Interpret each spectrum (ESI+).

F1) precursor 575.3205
[56.0492,5] = C3H6N+
[61.0102,6]
[67.0536,5] = C5H7+
[68.0490,4] = C4H6N+
[69.0694,4] = C5H9+
[70.0645,6] = C4H8N+
[71.0848,5] = C5H11+
[84.0799,6] = C5H10N+
[86.0956,20] = C5H12N+
[91.0533,38] = C7H7+
[93.0690,4]
[95.0845,4]
[105.0687,9] = C8H9+
[116.0691,17]
[124.1107,40] = C8H14N+
[130.0642,6] = C9H8N+
[131.0833,3]
[132.0790,4] = C9H10N+
[158.0947,56] = C11H12N+
[172.1137,12] = C12H14N+
[206.0978,11] = C15H12N+
[229.1527,26] = C11H21N2O3+
[271.1773,100]
[299.1721,74]
[319.1806,9] = C21H23N2O+
[347.1755,11] = C22H23N2O2+
[412.2551,37] = C24H34N3O3+
[527.3147,4]
Which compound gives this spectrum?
Tentative composition C33H43N4O5+. This ion alone may not settle the call. tR 396 s.

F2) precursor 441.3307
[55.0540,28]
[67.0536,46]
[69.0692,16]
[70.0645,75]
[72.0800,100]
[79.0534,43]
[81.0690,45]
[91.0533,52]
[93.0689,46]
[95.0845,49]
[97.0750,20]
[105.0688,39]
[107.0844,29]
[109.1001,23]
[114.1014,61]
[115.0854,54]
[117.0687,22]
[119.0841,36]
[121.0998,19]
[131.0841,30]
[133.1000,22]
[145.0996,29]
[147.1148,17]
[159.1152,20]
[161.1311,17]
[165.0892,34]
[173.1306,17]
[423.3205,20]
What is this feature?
Mass differences fit H2O to 423.3205. Fragments with one fitting formula: 115.0854 C5H11N2O+, 72.0800 C4H10N+, 70.0645 C4H8N+, 69.0692 C5H9+, 55.0540 C4H7+. tR 403 s.

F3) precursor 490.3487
[55.0539,10] = C4H7+
[67.0536,15] = C5H7+
[69.0693,11] = C5H9+
[70.0645,21]
[79.0535,11] = C6H7+
[81.0690,18] = C6H9+
[86.0956,14]
[91.0534,11] = C7H7+
[93.0688,19] = C7H9+
[95.0846,30] = C7H11+
[105.0688,19] = C8H9+
[107.0843,20] = C8H11+
[109.0999,15] = C8H13+
[119.0844,18] = C9H11+
[121.1000,31] = C9H13+
[131.0843,13] = C10H11+
[133.0998,15] = C10H13+
[135.1152,10] = C10H15+
[145.0997,11] = C11H13+
[149.1310,20] = C11H17+
[157.0991,11]
[159.1152,14] = C12H15+
[161.1308,9] = C12H17+
[165.0895,8] = C10H13O2+
[173.1306,15] = C13H17+
[177.1619,100] = C13H21+
[183.1148,13] = C14H15+
[455.3111,71] = C29H43O4+ loss of H2O + NH3
Annotation?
Ion formula C29H48NO5+; adduct and structure open. This scan alone may not settle the call. tR 403 s.

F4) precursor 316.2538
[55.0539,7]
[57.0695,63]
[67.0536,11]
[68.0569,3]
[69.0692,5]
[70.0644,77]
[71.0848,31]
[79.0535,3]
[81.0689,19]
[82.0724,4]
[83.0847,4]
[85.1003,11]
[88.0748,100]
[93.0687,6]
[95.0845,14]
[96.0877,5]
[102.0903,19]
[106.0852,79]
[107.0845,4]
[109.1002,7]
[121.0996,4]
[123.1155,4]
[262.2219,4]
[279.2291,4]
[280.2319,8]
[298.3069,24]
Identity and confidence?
Fragments with one fitting formula: 106.0852 C4H12NO2+, 88.0748 C4H10NO+, 85.1003 C6H13+, 71.0848 C5H11+, 70.0644 C4H8N+, 69.0692 C5H9+, 57.0695 C4H9+, 55.0539 C4H7+. tR 397 s.

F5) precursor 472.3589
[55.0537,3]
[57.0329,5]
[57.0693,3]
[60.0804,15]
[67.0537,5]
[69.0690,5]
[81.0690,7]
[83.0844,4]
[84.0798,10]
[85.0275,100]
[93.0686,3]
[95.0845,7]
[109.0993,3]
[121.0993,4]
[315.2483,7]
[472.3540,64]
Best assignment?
Tentative formulas, best first: C26H50NO6+ (score 0.11, explains 95%). Fragments with one fitting formula: 84.0798 C5H10N+, 60.0804 C3H10N+. tR 394 s.

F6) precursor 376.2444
[67.0536,4] = C5H7+
[69.0692,31] = C5H9+
[81.0690,3]
[84.0797,3]
[93.0688,3]
[95.0846,5] = C7H11+
[96.0434,8] = C5H6NO+
[128.1057,14] = C7H14NO+
[133.0635,7] = C9H9O+
[170.1155,6] = C9H16NO2+
[252.1202,100] = C13H18NO4+
[308.1820,35] = C17H26NO4+ loss of C5H8
[320.1813,14]
[376.2422,12]
Annotation?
Ion formula C22H34NO4+; adduct and structure open. This scan alone may not settle the call. tR 399 s.

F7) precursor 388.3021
[55.0539,11] = C4H7+
[56.0492,12] = C3H6N+
[58.0647,37] = C3H8N+
[62.0595,36] = C2H8NO+
[67.0536,24] = C5H7+
[69.0693,12] = C5H9+
[70.0644,7] = C4H8N+
[74.0593,8] = C3H8NO+
[79.0534,16] = C6H7+
[81.0690,25] = C6H9+
[82.0641,7] = C5H8N+
[86.0591,88] = C4H8NO+
[88.0747,25] = C4H10NO+
[90.0538,10] = C3H8NO2+
[91.0533,21] = C7H7+
[93.0689,13] = C7H9+
[95.0844,17] = C7H11+
[102.0539,11] = C4H8NO2+
[104.0693,7] = C4H10NO2+
[105.0687,19] = C8H9+
[107.0842,7] = C8H11+
[109.1001,8] = C8H13+
[119.0842,11] = C9H11+
[131.0839,13] = C10H11+
[132.0642,74] = C5H10NO3+
[342.2967,7] = C20H40NO3+ loss of CH2O2
[370.2916,17] = C21H40NO4+ loss of H2O
[388.3008,100]
Identity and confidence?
Tentative composition C21H42NO5+. tR 402 s.
Candidates for C21H41NO5 [M+H]+, with the chance of each: Mycestericin F, CCCCCCC(=O)CCCCCCCCCCC(O)C(N)(CO)C(=O)O, p=0.17; something else, p=0.83

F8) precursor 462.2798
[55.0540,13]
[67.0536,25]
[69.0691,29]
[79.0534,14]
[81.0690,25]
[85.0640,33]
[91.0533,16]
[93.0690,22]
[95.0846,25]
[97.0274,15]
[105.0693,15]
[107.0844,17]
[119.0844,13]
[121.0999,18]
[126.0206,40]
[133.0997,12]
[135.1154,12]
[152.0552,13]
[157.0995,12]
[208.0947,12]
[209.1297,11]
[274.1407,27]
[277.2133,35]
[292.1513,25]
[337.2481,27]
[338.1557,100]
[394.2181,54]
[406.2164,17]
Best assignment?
Tentative formulas, best first: C25H40N3O3S+ (score 0.10, explains 100%). Mass differences fit C4H8 to 406.2164, C5H8 to 394.2181. Fragments with one fitting formula: 69.0691 C5H9+, 55.0540 C4H7+. tR 399 s.

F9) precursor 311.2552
[55.0539,19] = C4H7+
[67.0536,69] = C5H7+
[69.0692,23] = C5H9+
[71.0484,11] = C4H7O+
[79.0534,23] = C6H7+
[81.0690,100] = C6H9+
[83.0846,19] = C6H11+
[85.0639,8] = C5H9O+
[91.0534,12] = C7H7+
[93.0689,22] = C7H9+
[95.0845,90] = C7H11+
[97.0638,9] = C6H9O+
[97.1003,14] = C7H13+
[105.0687,14] = C8H9+
[107.0843,16] = C8H11+
[109.1000,38] = C8H13+
[119.0842,13] = C9H11+
[121.0999,24] = C9H13+
[123.1155,18] = C9H15+
[133.0996,11] = C10H13+
[135.1152,13] = C10H15+
[137.1310,8] = C10H17+
[147.1149,12] = C11H15+
[161.1305,14]
[165.1262,7] = C11H17O+
[243.2086,8] = C18H27+ loss of CH8O3
[261.2180,16]
[279.2286,21] = C18H31O2+ loss of CH4O
Which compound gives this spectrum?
Ion formula C19H35O3+; adduct and structure open. This scan alone may not settle the call. tR 395 s.

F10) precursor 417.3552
[55.0539,5] = C4H7+
[67.0536,11] = C5H7+
[69.0692,3] = C5H9+
[70.0644,7] = C4H8N+
[72.0800,35] = C4H10N+
[79.0534,8] = C6H7+
[81.0689,9] = C6H9+
[83.0847,2] = C6H11+
[91.0534,8] = C7H7+
[93.0691,9] = C7H9+
[95.0845,10] = C7H11+
[97.0751,4] = C5H9N2+
[105.0687,6] = C8H9+
[107.0845,3] = C8H11+
[114.1014,19] = C5H12N3+
[115.0855,3] = C5H11N2O+
[117.0687,3] = C9H9+
[119.0842,8] = C9H11+
[121.0998,4] = C9H13+
[131.0842,4] = C10H11+
[133.0994,4] = C10H13+
[135.1152,3] = C10H15+
[147.0425,5]
[357.3224,5] = C24H41N2+ loss of CH4N2O
[358.3066,6] = C24H40NO+ loss of CH5N3
[399.3185,2]
[400.3274,3] = C25H42N3O+ loss of NH3
[417.3537,100] = C25H45N4O+ (precursor)
What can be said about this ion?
Likely formula C25H44N4O ([M+H]+, ion C25H45N4O+). tR 399 s.

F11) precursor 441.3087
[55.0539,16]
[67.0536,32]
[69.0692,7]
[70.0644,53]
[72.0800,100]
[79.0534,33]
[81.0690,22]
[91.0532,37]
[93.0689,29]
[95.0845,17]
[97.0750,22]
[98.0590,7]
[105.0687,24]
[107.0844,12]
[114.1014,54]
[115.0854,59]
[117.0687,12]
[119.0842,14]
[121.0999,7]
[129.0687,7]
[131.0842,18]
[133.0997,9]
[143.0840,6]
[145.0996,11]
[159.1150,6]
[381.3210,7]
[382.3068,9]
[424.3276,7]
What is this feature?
Fragments with one fitting formula: 115.0854 C5H11N2O+, 72.0800 C4H10N+, 70.0644 C4H8N+, 69.0692 C5H9+, 55.0539 C4H7+. tR 397 s.

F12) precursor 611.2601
[55.0539,10] = C4H7+
[81.0690,17] = C6H9+
[84.0799,21] = C5H10N+
[86.0954,9] = C5H12N+
[93.0688,9] = C7H9+
[95.0841,15] = C7H11+
[119.0837,10] = C9H11+
[126.0205,78] = C2H8NO3S+
[145.0996,11] = C11H13+
[157.0992,15]
[169.0989,12] = C8H13N2O2+
[183.1152,10] = C14H15+
[185.1294,9] = C9H17N2O2+
[197.1308,11]
[199.1468,12] = C15H19+
[208.0618,16]
[209.1307,21]
[225.1614,11]
[227.1408,10]
[235.1445,14] = C13H19N2O2+
[317.2224,19]
[335.2337,36]
[353.2402,11]
[460.2476,37]
[478.2572,100]
[496.2681,26]
[514.2784,45]
[531.3047,9]
Annotation?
Tentative composition C26H47N2O10S2+. This scan alone may not settle the call. tR 395 s.

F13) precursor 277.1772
[55.0175,10] = C3H3O+
[55.0540,6] = C4H7+
[67.0536,7] = C5H7+
[69.0692,4] = C5H9+
[79.0534,8] = C6H7+
[81.0690,35] = C6H9+
[93.0690,6] = C7H9+
[95.0845,7] = C7H11+
[107.0845,6] = C8H11+
[109.0636,13] = C7H9O+
[109.1001,3]
[111.0429,12] = C6H7O2+
[119.0844,3]
[121.0999,5] = C9H13+
[133.0996,4] = C10H13+
[135.1154,5] = C10H15+
[137.0583,100] = C8H9O2+
[147.1149,4] = C11H15+
[157.0480,13]
[161.0943,4]
[175.1094,4]
[203.1772,5] = C15H23+ loss of C2H2O3
[231.1718,7] = C16H23O+ loss of CH2O2
[249.1826,5] = C16H25O2+ loss of CO
[277.1768,14] = C17H25O3+ (precursor)
What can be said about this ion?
Tentative composition C17H25O3+. This ion alone may not settle the call. tR 400 s.

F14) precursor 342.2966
[55.0539,7] = C4H7+
[62.0595,100] = C2H8NO+
[67.0536,8] = C5H7+
[69.0693,8] = C5H9+
[81.0690,13] = C6H9+
[83.0847,5] = C6H11+
[93.0687,5] = C7H9+
[95.0844,10] = C7H11+
[109.1001,4]
[324.2851,24]
[342.2957,28]
Identity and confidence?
Likely formula C20H39NO3 ([M+H]+, ion C20H40NO3+). Likely class: Organonitrogen compounds. tR 396 s.

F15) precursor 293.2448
[55.0540,18] = C4H7+
[57.0695,6] = C4H9+
[67.0536,89] = C5H7+
[69.0692,17] = C5H9+
[79.0533,22] = C6H7+
[81.0690,100] = C6H9+
[83.0845,13] = C6H11+
[91.0534,13] = C7H7+
[93.0688,18] = C7H9+
[95.0845,90] = C7H11+
[97.1003,8] = C7H13+
[105.0687,10] = C8H9+
[107.0844,14] = C8H11+
[109.1000,41] = C8H13+
[119.0844,10] = C9H11+
[121.0997,19] = C9H13+
[123.1156,13] = C9H15+
[131.0845,7] = C10H11+
[133.0998,9] = C10H13+
[135.1152,11] = C10H15+
[147.1154,8] = C11H15+
[151.1101,6] = C10H15O+
[161.1307,7] = C12H17+
[165.1255,7] = C11H17O+
[243.2085,9] = C18H27+ loss of CH6O2
[261.2186,11] = C18H29O+ loss of CH4O
[275.1967,8]
[293.2451,14] = C19H33O2+ (precursor)
Identity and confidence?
A weak lead: FA 18:3 methyl ester, C19H32O2, [M+H]+. This scan alone may not settle the call. tR 396 s.

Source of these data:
Species: Mus musculus
Acquired on: Q Exactive
Material: feces
Strain: C57BL/6J
Method: Q Exactive
Study: Hyperglycemic Gut Antibiotic Resilience
MassIVE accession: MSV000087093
